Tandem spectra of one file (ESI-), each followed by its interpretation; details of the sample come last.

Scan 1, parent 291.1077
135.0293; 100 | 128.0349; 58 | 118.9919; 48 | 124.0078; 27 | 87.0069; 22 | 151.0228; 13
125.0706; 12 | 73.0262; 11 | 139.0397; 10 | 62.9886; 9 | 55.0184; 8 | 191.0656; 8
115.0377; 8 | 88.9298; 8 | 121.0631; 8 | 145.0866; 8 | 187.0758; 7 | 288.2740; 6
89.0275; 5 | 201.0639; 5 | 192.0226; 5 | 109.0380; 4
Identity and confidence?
Low-mass fragments fit 87.0069 C3H3O3-, 55.0184 C3H3O-. Observed at 45 s. CE 20.

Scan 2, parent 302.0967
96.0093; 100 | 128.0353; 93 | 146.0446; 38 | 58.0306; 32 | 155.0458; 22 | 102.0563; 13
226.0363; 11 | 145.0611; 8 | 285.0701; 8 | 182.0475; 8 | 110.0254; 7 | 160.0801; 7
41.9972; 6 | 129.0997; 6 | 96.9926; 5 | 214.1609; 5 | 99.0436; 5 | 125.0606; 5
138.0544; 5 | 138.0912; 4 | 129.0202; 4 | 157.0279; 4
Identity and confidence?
Fragment formulas: 146.0446 C5H8NO4-, 128.0353 C5H6NO3-, 96.0093 C4H2NO2-. Tentative composition C11H16N3O7-. Class: Carboxylic acids and derivatives. Observed at 41 s. CE 20.

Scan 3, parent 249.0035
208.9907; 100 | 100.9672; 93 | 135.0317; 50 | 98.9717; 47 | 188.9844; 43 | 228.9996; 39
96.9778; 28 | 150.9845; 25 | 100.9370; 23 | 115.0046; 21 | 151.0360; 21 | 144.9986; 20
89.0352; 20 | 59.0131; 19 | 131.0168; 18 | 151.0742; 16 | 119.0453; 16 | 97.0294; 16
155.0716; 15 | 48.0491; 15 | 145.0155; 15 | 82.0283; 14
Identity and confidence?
Low-mass fragments fit 59.0131 C2H3O2-. Observed at 43 s. CE 20.

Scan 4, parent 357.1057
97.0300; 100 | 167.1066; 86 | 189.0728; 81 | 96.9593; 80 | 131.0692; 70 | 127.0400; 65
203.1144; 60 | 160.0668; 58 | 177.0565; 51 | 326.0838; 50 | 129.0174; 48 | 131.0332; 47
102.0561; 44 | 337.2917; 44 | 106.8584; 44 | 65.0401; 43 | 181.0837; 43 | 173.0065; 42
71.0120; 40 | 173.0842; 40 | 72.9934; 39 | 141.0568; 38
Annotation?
Low-mass fragments fit 102.0561 C4H8NO2-, 72.9934 C2HO3-, 71.0120 C3H3O2-, 65.0401 C5H5-. Formula candidates: C16H16F3N2O4-, score 0.13. Observed at 42 s. CE 20.

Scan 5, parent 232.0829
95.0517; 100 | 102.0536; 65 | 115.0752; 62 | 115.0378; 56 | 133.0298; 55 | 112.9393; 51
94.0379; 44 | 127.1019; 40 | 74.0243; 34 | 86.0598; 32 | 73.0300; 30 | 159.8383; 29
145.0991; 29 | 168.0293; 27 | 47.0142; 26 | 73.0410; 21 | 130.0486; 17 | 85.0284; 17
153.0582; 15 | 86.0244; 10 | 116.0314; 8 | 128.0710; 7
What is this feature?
Low-mass fragments fit 95.0517 C6H7O-, 86.0598 C4H8NO-, 74.0243 C2H4NO2-, 73.0410 C2H5N2O-, 73.0300 C3H5O2-. Possible markers: 74.0243 (glycinate). The spectrum may be mixed. Observed at 43 s. CE 20.

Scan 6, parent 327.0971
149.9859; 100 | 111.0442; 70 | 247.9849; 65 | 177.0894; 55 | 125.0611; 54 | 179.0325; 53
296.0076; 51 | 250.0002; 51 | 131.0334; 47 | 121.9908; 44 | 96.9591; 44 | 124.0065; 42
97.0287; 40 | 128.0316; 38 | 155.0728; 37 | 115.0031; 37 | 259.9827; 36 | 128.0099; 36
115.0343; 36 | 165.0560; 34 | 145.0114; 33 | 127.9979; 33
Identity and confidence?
Low-mass fragments fit 115.0031 C4H3O4-. Observed at 43 s. CE 20.

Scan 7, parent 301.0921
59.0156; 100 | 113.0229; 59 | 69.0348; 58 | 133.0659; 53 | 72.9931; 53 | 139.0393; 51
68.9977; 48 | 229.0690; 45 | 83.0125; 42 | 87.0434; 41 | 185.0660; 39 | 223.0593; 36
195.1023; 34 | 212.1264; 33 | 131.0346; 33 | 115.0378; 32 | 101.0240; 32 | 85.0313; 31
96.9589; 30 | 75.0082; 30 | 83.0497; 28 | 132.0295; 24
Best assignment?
Mass differences fit C6H10O5 to 139.0393. Low-mass fragments fit 87.0434 C4H7O2-, 75.0082 C2H3O3-, 72.9931 C2HO3-, 59.0156 C2H3O2-. Observed at 42 s. CE 20.

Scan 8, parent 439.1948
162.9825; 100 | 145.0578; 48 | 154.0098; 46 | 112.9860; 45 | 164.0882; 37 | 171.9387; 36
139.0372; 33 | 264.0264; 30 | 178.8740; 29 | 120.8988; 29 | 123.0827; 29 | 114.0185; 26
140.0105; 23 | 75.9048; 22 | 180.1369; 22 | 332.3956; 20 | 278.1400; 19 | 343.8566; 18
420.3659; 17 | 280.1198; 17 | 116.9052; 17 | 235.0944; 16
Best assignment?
Low-mass fragments fit 114.0185 C4H4NO3-. Observed at 44 s. CE 20.

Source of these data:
Study organism: Mesocricetus auratus
Acquired on: Agilent 6545 QTOF
Preparation in this study: Right brain hemisphere snap-frozen, lipids extracted at CEMBIO; reversed-phase UHPLC (Poroshell 120 EC-C18) with Agilent 6545 QTOF-MS, positive and negative ESI, iterative MS/MS.
Sample metadata: material: Brain; chromatography: Reversed phase; Agilent InfinityLab Poroshell 120 EC-C18 (100 x 3mm,2.7um)
Title: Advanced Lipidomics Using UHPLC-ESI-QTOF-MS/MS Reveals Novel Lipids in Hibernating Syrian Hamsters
